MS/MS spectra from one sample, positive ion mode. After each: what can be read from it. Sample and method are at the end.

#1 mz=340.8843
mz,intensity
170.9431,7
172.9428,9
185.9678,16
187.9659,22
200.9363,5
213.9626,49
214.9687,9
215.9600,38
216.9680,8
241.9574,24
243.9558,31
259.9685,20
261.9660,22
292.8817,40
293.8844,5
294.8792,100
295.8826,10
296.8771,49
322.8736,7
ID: Likely inorganic or metal-containing ion. tR 395 s.

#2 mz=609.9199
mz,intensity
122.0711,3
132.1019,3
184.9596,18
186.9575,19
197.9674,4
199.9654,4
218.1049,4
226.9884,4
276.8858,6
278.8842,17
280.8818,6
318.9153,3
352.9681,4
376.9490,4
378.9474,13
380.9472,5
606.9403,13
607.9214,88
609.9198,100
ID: Likely inorganic or metal-containing ion. tR 396 s.

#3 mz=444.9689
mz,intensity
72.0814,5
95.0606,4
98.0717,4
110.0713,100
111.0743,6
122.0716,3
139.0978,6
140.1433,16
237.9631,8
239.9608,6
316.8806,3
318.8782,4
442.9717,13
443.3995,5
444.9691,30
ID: Low-mass fragments fit 140.1433 C9H18N+, 139.0978 C6H11N4+, 110.0713 C5H8N3+. tR 396 s.

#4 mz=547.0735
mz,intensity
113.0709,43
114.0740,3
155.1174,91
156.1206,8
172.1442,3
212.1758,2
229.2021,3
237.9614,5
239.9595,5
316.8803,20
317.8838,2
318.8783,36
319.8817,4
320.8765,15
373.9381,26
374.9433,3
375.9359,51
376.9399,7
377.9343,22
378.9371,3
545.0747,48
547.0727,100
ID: Low-mass fragments fit 155.1174 C8H15N2O+, 113.0709 C5H9N2O+. tR 398 s.

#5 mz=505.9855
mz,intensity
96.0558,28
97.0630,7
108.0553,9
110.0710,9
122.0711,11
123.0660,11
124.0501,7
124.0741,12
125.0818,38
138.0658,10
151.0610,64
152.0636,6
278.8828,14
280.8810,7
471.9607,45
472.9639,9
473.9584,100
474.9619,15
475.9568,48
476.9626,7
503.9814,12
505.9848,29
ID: Precursor loses CH4O to 473.9584. Low-mass fragments fit 151.0610 C6H7N4O+, 138.0658 C6H8N3O+, 125.0818 C5H9N4+, 124.0501 C5H6N3O+, 123.0660 C5H7N4+, 122.0711 C6H8N3+, 110.0710 C5H8N3+, 108.0553 C5H6N3+, 96.0558 C4H6N3+. tR 398 s.

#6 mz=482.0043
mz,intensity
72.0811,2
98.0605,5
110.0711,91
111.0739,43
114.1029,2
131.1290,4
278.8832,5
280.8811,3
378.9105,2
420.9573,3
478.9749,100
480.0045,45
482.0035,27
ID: Low-mass fragments fit 110.0711 C5H8N3+, 98.0605 C5H8NO+. tR 398 s.

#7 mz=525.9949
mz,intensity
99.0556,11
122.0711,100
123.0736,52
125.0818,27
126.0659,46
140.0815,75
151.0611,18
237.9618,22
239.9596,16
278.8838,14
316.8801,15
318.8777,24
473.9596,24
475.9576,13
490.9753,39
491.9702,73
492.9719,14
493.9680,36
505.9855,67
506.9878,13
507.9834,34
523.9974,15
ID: Precursor loses CH4O to 493.9680. Low-mass fragments fit 151.0611 C6H7N4O+, 140.0815 C6H10N3O+, 126.0659 C5H8N3O+, 125.0818 C5H9N4+, 122.0711 C6H8N3+, 99.0556 C4H7N2O+. tR 398 s.

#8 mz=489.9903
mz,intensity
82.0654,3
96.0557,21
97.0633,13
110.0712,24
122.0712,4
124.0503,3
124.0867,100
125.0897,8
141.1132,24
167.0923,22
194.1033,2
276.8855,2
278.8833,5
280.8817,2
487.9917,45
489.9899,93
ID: Low-mass fragments fit 167.0923 C7H11N4O+, 141.1132 C6H13N4+, 124.0867 C6H10N3+, 110.0712 C5H8N3+, 96.0557 C4H6N3+. tR 399 s.

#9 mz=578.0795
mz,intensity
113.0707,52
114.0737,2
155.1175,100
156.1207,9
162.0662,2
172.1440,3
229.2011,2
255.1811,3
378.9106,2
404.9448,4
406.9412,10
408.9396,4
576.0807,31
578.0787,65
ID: Low-mass fragments fit 155.1175 C8H15N2O+, 113.0707 C5H9N2O+. tR 399 s.

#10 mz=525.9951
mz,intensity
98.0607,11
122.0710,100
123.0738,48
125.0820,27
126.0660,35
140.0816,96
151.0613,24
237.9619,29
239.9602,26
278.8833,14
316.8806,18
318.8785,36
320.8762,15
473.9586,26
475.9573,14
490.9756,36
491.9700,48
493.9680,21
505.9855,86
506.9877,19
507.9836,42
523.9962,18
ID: Precursor loses H2O to 507.9836, CH4O to 493.9680. Low-mass fragments fit 151.0613 C6H7N4O+, 140.0816 C6H10N3O+, 126.0660 C5H8N3O+, 125.0820 C5H9N4+, 122.0710 C6H8N3+. tR 400 s.

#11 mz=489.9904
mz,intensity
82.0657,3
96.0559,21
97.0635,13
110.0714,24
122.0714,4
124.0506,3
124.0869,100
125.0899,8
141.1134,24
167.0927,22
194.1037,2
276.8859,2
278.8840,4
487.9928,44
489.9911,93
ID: Low-mass fragments fit 167.0927 C7H11N4O+, 141.1134 C6H13N4+, 124.0869 C6H10N3+, 110.0714 C5H8N3+, 96.0559 C4H6N3+. tR 401 s.

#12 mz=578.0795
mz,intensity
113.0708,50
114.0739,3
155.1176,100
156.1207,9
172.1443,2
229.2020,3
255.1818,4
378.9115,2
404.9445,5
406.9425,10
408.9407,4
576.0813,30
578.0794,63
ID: Low-mass fragments fit 155.1176 C8H15N2O+, 113.0708 C5H9N2O+. tR 401 s.

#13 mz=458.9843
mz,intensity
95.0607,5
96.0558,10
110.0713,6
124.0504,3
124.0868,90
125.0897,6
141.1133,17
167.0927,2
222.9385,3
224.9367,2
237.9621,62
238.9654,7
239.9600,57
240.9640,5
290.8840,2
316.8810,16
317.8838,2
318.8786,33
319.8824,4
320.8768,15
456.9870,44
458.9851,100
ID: Likely inorganic or metal-containing ion. tR 401 s.

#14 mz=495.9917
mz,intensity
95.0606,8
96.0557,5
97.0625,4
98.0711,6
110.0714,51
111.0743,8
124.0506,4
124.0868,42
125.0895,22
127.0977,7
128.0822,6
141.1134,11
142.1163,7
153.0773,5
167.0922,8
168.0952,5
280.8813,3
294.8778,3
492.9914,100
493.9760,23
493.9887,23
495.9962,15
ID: Low-mass fragments fit 167.0922 C7H11N4O+, 141.1134 C6H13N4+, 128.0822 C5H10N3O+, 127.0977 C5H11N4+, 124.0868 C6H10N3+, 110.0714 C5H8N3+, 98.0711 C4H8N3+, 96.0557 C4H6N3+, 95.0606 C5H7N2+. tR 404 s.

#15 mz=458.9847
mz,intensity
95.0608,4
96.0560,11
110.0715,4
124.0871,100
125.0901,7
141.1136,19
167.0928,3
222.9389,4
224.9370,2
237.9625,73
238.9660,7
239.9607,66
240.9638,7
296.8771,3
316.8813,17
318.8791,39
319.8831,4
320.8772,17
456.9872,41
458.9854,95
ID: Likely inorganic or metal-containing ion. tR 404 s.

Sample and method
Organism or sample type: Pseudoceratina (sponge)
Sample: material: frozen sponge tissue; extract: dichloromethane-methanol (1:1); method: C18 reversed phase, positive ESI, Bruker ImpactII Qq-TOF
Dataset: Mass spec data for marine sponges of disparate phylogeny
Tags: Marine sponge, Natural products
Repository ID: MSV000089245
